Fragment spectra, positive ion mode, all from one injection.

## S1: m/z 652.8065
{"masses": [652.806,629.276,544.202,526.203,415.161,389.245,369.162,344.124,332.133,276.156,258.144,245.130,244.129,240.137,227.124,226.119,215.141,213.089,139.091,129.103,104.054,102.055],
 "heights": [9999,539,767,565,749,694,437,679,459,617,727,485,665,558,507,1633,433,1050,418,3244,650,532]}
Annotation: Small ions: 129.103 C6H13N2O+, 102.055 C4H8NO2+. No confident formula. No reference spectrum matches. RT = 229 s

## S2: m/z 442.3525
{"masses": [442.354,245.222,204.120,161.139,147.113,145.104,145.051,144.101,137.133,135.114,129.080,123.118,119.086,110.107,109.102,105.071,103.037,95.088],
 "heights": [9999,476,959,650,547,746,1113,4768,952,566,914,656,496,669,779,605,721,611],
 "annotation": ["C25H48NO5+ (precursor)","","","","","","","C7H14NO2+","C10H17+","","","C9H15+","C9H11+","","C8H13+","C8H9+","",""]}
Annotation: C25H48NO5+; most likely C25H47NO5 as [M+H]+. No structure assigned. (p = 0.87). RT = 469 s

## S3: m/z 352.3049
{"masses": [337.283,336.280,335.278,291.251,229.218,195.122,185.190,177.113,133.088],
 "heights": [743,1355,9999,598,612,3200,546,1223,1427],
 "annotation": ["","","C18H39O5+ loss of NH3","C16H35O4+ loss of C2H7NO","","C8H19O5+","C12H25O+","",""]}
Annotation: C18H42NO5+; most likely C18H38O5 as [M+NH4]+. No structure assigned. Likely class: Organooxygen compounds. (p = 0.89). RT = 483 s.
Possible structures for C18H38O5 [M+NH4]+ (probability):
2-[2-[2-(2-decoxyethoxy)ethoxy]ethoxy]ethanol, CCCCCCCCCCOCCOCCOCCOCCO, p=0.49
2-[2-[2-[2-(8-methylnonoxy)ethoxy]ethoxy]ethoxy]ethanol, CC(C)CCCCCCCOCCOCCOCCOCCO, p=0.04
something else, p=0.47

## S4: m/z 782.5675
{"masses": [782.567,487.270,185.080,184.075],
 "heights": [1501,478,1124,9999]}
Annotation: C44H81NO8P+; most likely C44H80NO8P as [M+H]+. No structure assigned. Likely class: Glycerophospholipids. (p = 0.91). RT = 522 s

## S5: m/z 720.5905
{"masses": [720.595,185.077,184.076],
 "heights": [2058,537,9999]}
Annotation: Probably PC O-32:0, C40H82NO7P, as [M+H]+. (p = 0.72). RT = 646 s

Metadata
Source: Homo sapiens
Instrument: maXis
Preparation in this study: Tissue sections extracted with ethyl acetate:methanol:water 2:2:1 (1 ml/g), dried, analysed by LC-MS/MS on a maXis high-resolution QTOF.
Sample: material: lung tissue; extract: ethyl acetate:methanol:water 2:2:1; clinical group: cystic fibrosis
Data set: Cystic Fibrosis Human lung tissue
